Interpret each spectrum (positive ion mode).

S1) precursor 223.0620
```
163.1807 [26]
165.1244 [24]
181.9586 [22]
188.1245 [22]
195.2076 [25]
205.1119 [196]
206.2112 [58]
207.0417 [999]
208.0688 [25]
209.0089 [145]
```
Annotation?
Likely siloxane background ion. This scan alone may not settle the call. Retention time: 678 s.

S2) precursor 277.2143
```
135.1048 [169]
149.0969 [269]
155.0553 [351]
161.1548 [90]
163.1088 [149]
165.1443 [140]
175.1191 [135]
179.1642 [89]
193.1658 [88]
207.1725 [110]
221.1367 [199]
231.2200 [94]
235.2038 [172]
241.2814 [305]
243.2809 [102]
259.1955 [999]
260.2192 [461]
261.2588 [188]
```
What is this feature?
Tentative composition C18H29O2+. This scan alone may not settle the call. Some main peaks are unassigned, so the spectrum may be mixed. Retention time: 679 s.

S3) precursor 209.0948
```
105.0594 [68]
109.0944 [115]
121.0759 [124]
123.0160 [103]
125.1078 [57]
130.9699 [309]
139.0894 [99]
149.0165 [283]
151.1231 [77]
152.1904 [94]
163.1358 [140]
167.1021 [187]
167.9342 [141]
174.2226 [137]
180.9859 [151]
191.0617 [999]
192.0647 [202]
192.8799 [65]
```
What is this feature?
The ion is C15H13O+. This scan alone may not settle the call. Some main peaks are unassigned, so the spectrum may be mixed. Retention time: 681 s.

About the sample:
Species: Homo sapiens
Acquired on: LTQ Orbitrap Velos
This injection: method: lipidomics, positive mode; time: 7 hours; treatment: MERS-CoV delta4b mutant infection; material: Calu-3 2B4 cells
Dataset: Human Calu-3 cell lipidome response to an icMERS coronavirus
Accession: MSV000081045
